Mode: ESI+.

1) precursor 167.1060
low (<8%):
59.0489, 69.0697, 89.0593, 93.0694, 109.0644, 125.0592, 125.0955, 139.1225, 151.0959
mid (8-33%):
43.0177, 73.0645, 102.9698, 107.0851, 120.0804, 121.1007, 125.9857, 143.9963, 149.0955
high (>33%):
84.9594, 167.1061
Losses from the precursor: CH2O2 to 121.1007, C2H4O2 to 107.0851. Fragments with one fitting formula: 149.0955 C10H13O+, 121.1007 C9H13+, 120.0804 C8H10N+, 109.0644 C7H9O+, 107.0851 C8H11+, 89.0593 C4H9O2+, 73.0645 C4H9O+, 69.0697 C5H9+, 43.0177 C2H3O+. RT = 761 s

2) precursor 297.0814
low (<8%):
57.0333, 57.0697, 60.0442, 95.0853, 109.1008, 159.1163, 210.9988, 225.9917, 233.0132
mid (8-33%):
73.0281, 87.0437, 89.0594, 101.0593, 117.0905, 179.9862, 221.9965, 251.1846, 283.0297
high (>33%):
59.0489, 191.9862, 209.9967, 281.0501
Fragments with one fitting formula: 101.0593 C5H9O2+, 95.0853 C7H11+, 89.0594 C4H9O2+, 87.0437 C4H7O2+, 73.0281 C3H5O2+, 60.0442 C2H6NO+, 59.0489 C3H7O+, 57.0697 C4H9+, 57.0333 C3H5O+. RT = 761 s

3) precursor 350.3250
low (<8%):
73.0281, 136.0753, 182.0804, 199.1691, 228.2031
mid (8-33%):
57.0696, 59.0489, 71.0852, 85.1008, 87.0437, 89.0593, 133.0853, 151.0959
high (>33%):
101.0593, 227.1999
Ion C19H44NO4+, likely [M+NH4]+ of C19H40O4; structure open. Class: Organooxygen compounds. (p = 0.88). RT = 761 s.
Annotated peaks: 57.0696: C4H9+; 59.0489: C3H7O+; 71.0852: C5H11+; 73.0281: C3H5O2+; 85.1008: C6H13+; 87.0437: C4H7O2+; 101.0593: C5H9O2+; 151.0959: C6H15O4+ (C13H29N lost)
Ranked candidates for C19H40O4 [M+NH4]+: 2-[2-(2-tridecoxyethoxy)ethoxy]ethanol, CCCCCCCCCCCCCOCCOCCOCCO (0.45); 2-[2-[2-(11-methyldodecoxy)ethoxy]ethoxy]ethanol, CC(C)CCCCCCCCCCOCCOCCOCCO (0.05); something else (0.50)

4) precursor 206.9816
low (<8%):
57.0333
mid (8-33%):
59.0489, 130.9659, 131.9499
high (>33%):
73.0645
Not annotated. RT = 762 s

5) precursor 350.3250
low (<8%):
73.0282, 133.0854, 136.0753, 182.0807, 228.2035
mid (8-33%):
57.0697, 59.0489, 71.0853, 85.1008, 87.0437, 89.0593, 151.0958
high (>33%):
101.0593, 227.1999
Ion C19H44NO4+, likely [M+NH4]+ of C19H40O4; structure open. Class: Organooxygen compounds. (p = 0.87). RT = 762 s.
Annotated peaks: 57.0697: C4H9+; 59.0489: C3H7O+; 71.0853: C5H11+; 73.0282: C3H5O2+; 85.1008: C6H13+; 87.0437: C4H7O2+; 101.0593: C5H9O2+; 151.0958: C6H15O4+ (C13H29N lost)
Ranked candidates for C19H40O4 [M+NH4]+: 2-[2-(2-tridecoxyethoxy)ethoxy]ethanol, CCCCCCCCCCCCCOCCOCCOCCO (0.45); 2-[2-[2-(11-methyldodecoxy)ethoxy]ethoxy]ethanol, CC(C)CCCCCCCCCCOCCOCCOCCO (0.05); something else (0.50)

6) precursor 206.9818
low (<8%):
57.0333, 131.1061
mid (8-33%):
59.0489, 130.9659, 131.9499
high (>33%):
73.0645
No annotation. RT = 763 s

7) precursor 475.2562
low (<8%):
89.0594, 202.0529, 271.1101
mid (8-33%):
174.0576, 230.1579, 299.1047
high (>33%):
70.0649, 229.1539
Ion formula probably C21H39N4O6S+. (p = 0.50). RT = 763 s.
Annotated peaks: 70.0649: C4H8N+; 174.0576: C7H12NO2S+; 202.0529: C8H12NO3S+; 229.1539: C11H21N2O3+; 271.1101: C12H19N2O3S+; 299.1047: C13H19N2O4S+ (C8H20N2O2 lost)

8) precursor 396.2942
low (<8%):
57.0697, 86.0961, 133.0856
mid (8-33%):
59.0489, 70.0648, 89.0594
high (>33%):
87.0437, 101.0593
Ion C19H42NO7+, likely [M+NH4]+ of C19H38O7; structure open. (p = 0.84). RT = 763 s.
Annotated peaks: 57.0697: C4H9+; 59.0489: C3H7O+; 87.0437: C4H7O2+; 89.0594: C4H9O2+; 101.0593: C5H9O2+; 133.0856: C6H13O3+

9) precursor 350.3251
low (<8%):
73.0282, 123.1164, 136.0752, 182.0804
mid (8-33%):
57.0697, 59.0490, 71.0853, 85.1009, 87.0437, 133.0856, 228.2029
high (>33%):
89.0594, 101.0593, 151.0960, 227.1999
Ion C19H44NO4+, likely [M+NH4]+ of C19H40O4; structure open. Class: Organooxygen compounds. (p = 0.88). RT = 764 s.
Annotated peaks: 57.0697: C4H9+; 59.0490: C3H7O+; 71.0853: C5H11+; 73.0282: C3H5O2+; 85.1009: C6H13+; 87.0437: C4H7O2+; 101.0593: C5H9O2+; 123.1164: C9H15+; 151.0960: C6H15O4+ (C13H29N lost)
Ranked candidates for C19H40O4 [M+NH4]+: 2-[2-(2-tridecoxyethoxy)ethoxy]ethanol, CCCCCCCCCCCCCOCCOCCOCCO (0.45); 2-[2-[2-(11-methyldodecoxy)ethoxy]ethoxy]ethanol, CC(C)CCCCCCCCCCOCCOCCOCCO (0.05); something else (0.50)

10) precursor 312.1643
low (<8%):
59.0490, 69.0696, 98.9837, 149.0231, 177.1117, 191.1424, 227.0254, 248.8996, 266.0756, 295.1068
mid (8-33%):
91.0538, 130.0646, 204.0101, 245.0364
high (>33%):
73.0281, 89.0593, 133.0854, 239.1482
Ion C12H26NO8+, likely [M+NH4]+ of C12H22O8; structure open. (p = 0.75). RT = 764 s.
Annotated peaks: 59.0490: C3H7O+; 69.0696: C5H9+; 73.0281: C3H5O2+; 89.0593: C4H9O2+; 91.0538: C7H7+; 133.0854: C6H13O3+ (C6H13NO5 lost); 149.0231: C8H5O3+ (C4H21NO5 lost); 177.1117: C8H17O4+ (C4H9NO4 lost); 239.1482: C10H23O6+ (C2H3NO2 lost)
Ranked candidates for C12H22O8 [M+NH4]+: O=COCCOCCOCCOCCOCCOC=O (in silico) (0.14); O=C(O)CCOCCOCCOCCOCCC(=O)O (0.07); something else (0.79)

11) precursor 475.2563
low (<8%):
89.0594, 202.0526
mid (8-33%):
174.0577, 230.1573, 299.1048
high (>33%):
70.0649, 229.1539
Ion formula probably C21H39N4O6S+. (p = 0.50). RT = 764 s.
Annotated peaks: 70.0649: C4H8N+; 174.0577: C7H12NO2S+; 202.0526: C8H12NO3S+; 229.1539: C11H21N2O3+; 299.1048: C13H19N2O4S+ (C8H20N2O2 lost)

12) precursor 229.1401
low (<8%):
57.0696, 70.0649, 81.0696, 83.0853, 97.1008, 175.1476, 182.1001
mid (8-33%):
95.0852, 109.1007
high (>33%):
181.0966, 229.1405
Ion formula C10H22NaO4+; adduct and structure open. This ion alone may not settle the call. RT = 764 s

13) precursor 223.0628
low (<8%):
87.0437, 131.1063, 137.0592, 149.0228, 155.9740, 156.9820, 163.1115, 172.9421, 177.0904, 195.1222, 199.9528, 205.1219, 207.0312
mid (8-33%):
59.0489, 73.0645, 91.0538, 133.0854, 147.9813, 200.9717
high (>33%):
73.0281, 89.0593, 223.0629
Fragments with one fitting formula: 133.0854 C6H13O3+, 91.0538 C7H7+, 89.0593 C4H9O2+, 87.0437 C4H7O2+, 73.0645 C4H9O+, 73.0281 C3H5O2+, 59.0489 C3H7O+. RT = 765 s

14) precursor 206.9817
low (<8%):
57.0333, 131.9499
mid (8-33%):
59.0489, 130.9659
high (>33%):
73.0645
No annotation. RT = 765 s

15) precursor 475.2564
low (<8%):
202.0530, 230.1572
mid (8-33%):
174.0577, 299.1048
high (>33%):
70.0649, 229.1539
Ion formula probably C21H39N4O6S+. (p = 0.50). RT = 765 s.
Annotated peaks: 70.0649: C4H8N+; 174.0577: C7H12NO2S+; 202.0530: C8H12NO3S+; 229.1539: C11H21N2O3+; 299.1048: C13H19N2O4S+ (C8H20N2O2 lost)

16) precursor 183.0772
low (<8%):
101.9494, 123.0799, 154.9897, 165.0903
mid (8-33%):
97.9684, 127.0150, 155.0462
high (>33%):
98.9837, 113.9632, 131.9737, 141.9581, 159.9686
Ion formula probably C6H16O4P+. Much of the strong signal is not assigned to this ion. RT = 765 s

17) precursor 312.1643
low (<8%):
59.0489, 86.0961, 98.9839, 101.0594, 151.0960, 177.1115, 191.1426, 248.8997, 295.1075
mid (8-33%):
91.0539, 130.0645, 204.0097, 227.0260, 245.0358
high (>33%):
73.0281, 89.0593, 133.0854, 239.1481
Ion C12H26NO8+, likely [M+NH4]+ of C12H22O8; structure open. (p = 0.75). RT = 765 s.
Annotated peaks: 59.0489: C3H7O+; 73.0281: C3H5O2+; 89.0593: C4H9O2+; 91.0539: C7H7+; 101.0594: C5H9O2+; 133.0854: C6H13O3+ (C6H13NO5 lost); 151.0960: C6H15O4+ (C6H11NO4 lost); 177.1115: C8H17O4+ (C4H9NO4 lost); 239.1481: C10H23O6+ (C2H3NO2 lost)
Ranked candidates for C12H22O8 [M+NH4]+: O=COCCOCCOCCOCCOCCOC=O (in silico) (0.14); O=C(O)CCOCCOCCOCCOCCC(=O)O (0.07); something else (0.79)

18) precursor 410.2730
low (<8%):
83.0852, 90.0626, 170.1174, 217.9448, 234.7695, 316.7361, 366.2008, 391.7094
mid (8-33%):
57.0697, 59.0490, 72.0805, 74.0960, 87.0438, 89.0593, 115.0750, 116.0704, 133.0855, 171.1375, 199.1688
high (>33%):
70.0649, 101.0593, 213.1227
Fragments with one fitting formula: 171.1375 C10H19O2+, 170.1174 C9H16NO2+, 133.0855 C6H13O3+, 116.0704 C5H10NO2+, 115.0750 C6H11O2+, 101.0593 C5H9O2+, 89.0593 C4H9O2+, 87.0438 C4H7O2+, 83.0852 C6H11+, 74.0960 C4H12N+, 72.0805 C4H10N+, 70.0649 C4H8N+, 59.0490 C3H7O+, 57.0697 C4H9+. RT = 765 s

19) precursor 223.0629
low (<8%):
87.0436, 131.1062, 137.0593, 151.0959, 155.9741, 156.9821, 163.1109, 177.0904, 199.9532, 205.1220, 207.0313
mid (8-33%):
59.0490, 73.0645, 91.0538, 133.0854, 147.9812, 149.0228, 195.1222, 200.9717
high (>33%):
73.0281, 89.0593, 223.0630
Fragments with one fitting formula: 133.0854 C6H13O3+, 91.0538 C7H7+, 89.0593 C4H9O2+, 73.0645 C4H9O+, 73.0281 C3H5O2+, 59.0490 C3H7O+. RT = 765 s

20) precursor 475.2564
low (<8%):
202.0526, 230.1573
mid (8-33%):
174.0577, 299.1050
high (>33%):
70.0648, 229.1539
Ion formula probably C21H39N4O6S+. (p = 0.50). RT = 766 s.
Annotated peaks: 70.0648: C4H8N+; 174.0577: C7H12NO2S+; 202.0526: C8H12NO3S+; 229.1539: C11H21N2O3+; 299.1050: C13H19N2O4S+ (C8H20N2O2 lost)

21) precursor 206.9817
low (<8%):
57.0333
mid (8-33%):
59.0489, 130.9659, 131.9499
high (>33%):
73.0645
No confident match or formula. RT = 766 s

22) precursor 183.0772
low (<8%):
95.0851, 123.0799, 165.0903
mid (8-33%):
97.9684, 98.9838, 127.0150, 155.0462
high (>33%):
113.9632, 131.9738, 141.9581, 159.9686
Ion formula probably C6H16O4P+. Much of the strong signal is not assigned to this ion. RT = 766 s

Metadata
Species: Archangium primigenium
Mass spectrometer: Orbitrap Fusion
Sample: method: Orbitrap Fusion
Dataset: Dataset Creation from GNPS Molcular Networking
